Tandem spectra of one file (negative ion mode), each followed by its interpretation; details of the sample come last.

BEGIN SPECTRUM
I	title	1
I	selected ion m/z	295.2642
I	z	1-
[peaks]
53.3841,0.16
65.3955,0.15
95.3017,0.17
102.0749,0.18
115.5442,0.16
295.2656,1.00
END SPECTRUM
Best ion formula, uncertain: C19H35O2-. This scan alone may not settle the call. The spectrum may be mixed. Retention 1588 s. Energy setting: 30.

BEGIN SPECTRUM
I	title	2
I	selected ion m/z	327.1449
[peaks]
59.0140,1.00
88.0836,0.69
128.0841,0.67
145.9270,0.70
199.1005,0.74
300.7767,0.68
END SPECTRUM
Best ion formula, uncertain: C16H23O7-. This scan alone may not settle the call. Some main peaks are unassigned, so the spectrum may be mixed. The spectrum may be mixed. Retention 1589 s. Energy setting: 30.

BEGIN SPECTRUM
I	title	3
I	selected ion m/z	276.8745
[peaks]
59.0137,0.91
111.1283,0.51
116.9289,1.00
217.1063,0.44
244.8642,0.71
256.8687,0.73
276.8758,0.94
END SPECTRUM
Reads as inorganic or metal-containing ion. This scan alone may not settle the call. (p = 0.78) The spectrum may be mixed. Retention 1589 s. Energy setting: 30.

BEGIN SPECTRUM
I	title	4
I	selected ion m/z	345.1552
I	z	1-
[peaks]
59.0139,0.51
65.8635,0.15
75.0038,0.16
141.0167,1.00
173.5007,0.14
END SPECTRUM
Ion formula C16H25O8-; adduct and structure open. This scan alone may not settle the call. Some main peaks are unassigned, so the spectrum may be mixed. The spectrum may be mixed. Retention 1589 s. Energy setting: 30.

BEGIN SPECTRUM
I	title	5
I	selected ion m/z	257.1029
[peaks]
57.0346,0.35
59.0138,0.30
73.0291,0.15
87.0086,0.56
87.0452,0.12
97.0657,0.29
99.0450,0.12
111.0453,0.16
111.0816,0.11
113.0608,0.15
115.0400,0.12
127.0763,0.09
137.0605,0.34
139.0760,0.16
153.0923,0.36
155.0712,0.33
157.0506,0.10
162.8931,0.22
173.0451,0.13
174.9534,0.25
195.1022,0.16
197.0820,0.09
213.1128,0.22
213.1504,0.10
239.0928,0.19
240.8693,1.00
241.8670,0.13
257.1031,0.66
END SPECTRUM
Likely formula C12H18O6 ([M-H]-, ion C12H17O6-). (p = 0.95) The spectrum may be mixed. Retention 1590 s. Energy setting: 30.
Peaks:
57.0346 C3H5O-
59.0138 C2H3O2-
73.0291 C3H5O2-
87.0086 C3H3O3-
87.0452 C4H7O2-
97.0657 C6H9O-
99.0450 C5H7O2-
111.0453 C6H7O2-
111.0816 C7H11O-
113.0608 C6H9O2-
115.0400 C5H7O3-
127.0763 C7H11O2-
137.0605 C8H9O2-
139.0760 C8H11O2-
153.0923 C9H13O2-
155.0712 C8H11O3-
157.0506 C7H9O4-
173.0451 C7H9O5- (C5H8O lost)
195.1022 C11H15O3- (CH2O3 lost)
197.0820 C10H13O4- (C2H4O2 lost)
213.1128 C11H17O4- (CO2 lost)
239.0928 C12H15O5- (H2O lost)
257.1031 C12H17O6- precursor

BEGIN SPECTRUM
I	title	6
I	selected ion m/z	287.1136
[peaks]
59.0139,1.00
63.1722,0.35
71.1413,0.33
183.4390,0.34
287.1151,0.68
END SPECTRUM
Ion formula C13H19O7-; adduct and structure open. This scan alone may not settle the call. Retention 1590 s. Energy setting: 30.

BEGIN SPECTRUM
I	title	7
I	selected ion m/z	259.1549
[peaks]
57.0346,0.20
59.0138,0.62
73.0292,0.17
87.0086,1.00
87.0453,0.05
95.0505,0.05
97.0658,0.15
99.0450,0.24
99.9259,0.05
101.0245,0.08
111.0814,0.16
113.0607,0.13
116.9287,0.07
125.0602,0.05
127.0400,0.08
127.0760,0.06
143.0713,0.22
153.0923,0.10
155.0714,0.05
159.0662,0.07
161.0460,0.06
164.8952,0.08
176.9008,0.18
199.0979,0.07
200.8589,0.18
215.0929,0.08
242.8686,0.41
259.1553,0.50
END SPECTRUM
Best ion formula, uncertain: C13H23O5-. (p = 0.80) The spectrum may be mixed. Retention 1590 s. Energy setting: 30.
Peaks:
57.0346 C3H5O-
59.0138 C2H3O2-
73.0292 C3H5O2-
87.0086 C3H3O3-
87.0453 C4H7O2-
95.0505 C6H7O-
97.0658 C6H9O-
99.0450 C5H7O2-
101.0245 C4H5O3-
111.0814 C7H11O-
113.0607 C6H9O2-
125.0602 C7H9O2-
127.0400 C6H7O3-
127.0760 C7H11O2-
143.0713 C7H11O3-
153.0923 C9H13O2-
155.0714 C8H11O3-
159.0662 C7H11O4-
161.0460 C6H9O5- (C7H14 lost)
199.0979 C10H15O4- (C3H8O lost)
215.0929 C10H15O5- (C3H8 lost)
259.1553 C13H23O5- precursor

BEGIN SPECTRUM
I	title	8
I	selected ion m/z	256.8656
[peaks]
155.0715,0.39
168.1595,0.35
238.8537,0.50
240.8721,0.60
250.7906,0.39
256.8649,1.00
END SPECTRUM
Reads as inorganic or metal-containing ion. (p = 0.65) The spectrum may be mixed. Retention 1591 s. Energy setting: 30.

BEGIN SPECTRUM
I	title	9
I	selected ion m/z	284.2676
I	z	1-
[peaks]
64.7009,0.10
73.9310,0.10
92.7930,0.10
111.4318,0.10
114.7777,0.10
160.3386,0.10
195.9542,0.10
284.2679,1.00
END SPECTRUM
Best ion formula, uncertain: C18H35O2-. What was isolated is the M+1 isotope of that ion. Retention 1591 s. Energy setting: 30.

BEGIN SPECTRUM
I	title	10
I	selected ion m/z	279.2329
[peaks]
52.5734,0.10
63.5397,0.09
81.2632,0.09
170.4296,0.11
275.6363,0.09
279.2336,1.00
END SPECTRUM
Ion formula C18H31O2-; adduct and structure open. This scan alone may not settle the call. Retention 1592 s. Energy setting: 30.

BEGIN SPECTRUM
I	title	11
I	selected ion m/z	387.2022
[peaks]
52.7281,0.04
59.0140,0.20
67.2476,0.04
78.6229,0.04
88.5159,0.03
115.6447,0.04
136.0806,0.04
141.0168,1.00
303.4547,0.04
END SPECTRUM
Best ion formula, uncertain: C19H31O8-. This scan alone may not settle the call. Some main peaks are unassigned, so the spectrum may be mixed. The spectrum may be mixed. Retention 1592 s. Energy setting: 30.

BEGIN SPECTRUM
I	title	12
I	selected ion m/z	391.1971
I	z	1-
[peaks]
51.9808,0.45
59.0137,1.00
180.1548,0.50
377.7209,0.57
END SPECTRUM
Ion formula C18H31O9-; adduct and structure open. This scan alone may not settle the call. Some main peaks are unassigned, so the spectrum may be mixed. Retention 1593 s. Energy setting: 30.

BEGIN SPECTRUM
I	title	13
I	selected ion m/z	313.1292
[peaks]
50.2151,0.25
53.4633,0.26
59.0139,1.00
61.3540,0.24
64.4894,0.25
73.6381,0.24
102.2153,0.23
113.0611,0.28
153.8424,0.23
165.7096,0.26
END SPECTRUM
Best ion formula, uncertain: C15H21O7-. This scan alone may not settle the call. Some main peaks are unassigned, so the spectrum may be mixed. The spectrum may be mixed. Retention 1594 s. Energy setting: 30.

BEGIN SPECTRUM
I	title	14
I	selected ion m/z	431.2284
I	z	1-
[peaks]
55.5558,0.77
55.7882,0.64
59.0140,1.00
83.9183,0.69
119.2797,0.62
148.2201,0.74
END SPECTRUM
Best ion formula, uncertain: C21H35O9-. This scan alone may not settle the call. Some main peaks are unassigned, so the spectrum may be mixed. Retention 1594 s. Energy setting: 30.

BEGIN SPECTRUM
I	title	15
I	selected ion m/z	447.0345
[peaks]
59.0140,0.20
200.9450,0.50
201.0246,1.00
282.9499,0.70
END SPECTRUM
Reads as inorganic or metal-containing ion. This scan alone may not settle the call. (p = 0.78) The spectrum may be mixed. Retention 1594 s. Energy setting: 30.

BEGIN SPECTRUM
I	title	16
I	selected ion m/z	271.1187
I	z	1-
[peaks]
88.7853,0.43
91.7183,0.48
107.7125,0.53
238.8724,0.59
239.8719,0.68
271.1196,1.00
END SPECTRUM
Ion formula C13H19O6-; adduct and structure open. This scan alone may not settle the call. Some main peaks are unassigned, so the spectrum may be mixed. Retention 1595 s. Energy setting: 30.

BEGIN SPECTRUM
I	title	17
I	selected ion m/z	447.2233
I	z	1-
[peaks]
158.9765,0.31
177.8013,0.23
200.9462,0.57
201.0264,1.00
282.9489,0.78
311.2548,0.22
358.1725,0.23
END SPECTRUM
Best ion formula, uncertain: C21H35O10-. This scan alone may not settle the call. Some main peaks are unassigned, so the spectrum may be mixed. The spectrum may be mixed. Retention 1595 s. Energy setting: 30.

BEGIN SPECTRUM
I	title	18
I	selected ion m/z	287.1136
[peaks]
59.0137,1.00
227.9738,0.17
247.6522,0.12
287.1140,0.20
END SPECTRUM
Best ion formula, uncertain: C13H19O7-. (p = 0.56). Retention 1595 s. Energy setting: 30.
Peaks:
59.0137 C2H3O2-
287.1140 C13H19O7- precursor

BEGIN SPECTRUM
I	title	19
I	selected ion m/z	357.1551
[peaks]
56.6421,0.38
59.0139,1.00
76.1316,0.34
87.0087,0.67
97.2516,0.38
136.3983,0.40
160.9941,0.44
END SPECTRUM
Best ion formula, uncertain: C17H25O8-. Some main peaks are unassigned, so the spectrum may be mixed. The spectrum may be mixed. Retention 1596 s. Energy setting: 30.

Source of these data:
Instrument: Thermo Orbitrap ID-X Tribrid
Method: negative mode lipidomics, C18
Run type: pooled QC
This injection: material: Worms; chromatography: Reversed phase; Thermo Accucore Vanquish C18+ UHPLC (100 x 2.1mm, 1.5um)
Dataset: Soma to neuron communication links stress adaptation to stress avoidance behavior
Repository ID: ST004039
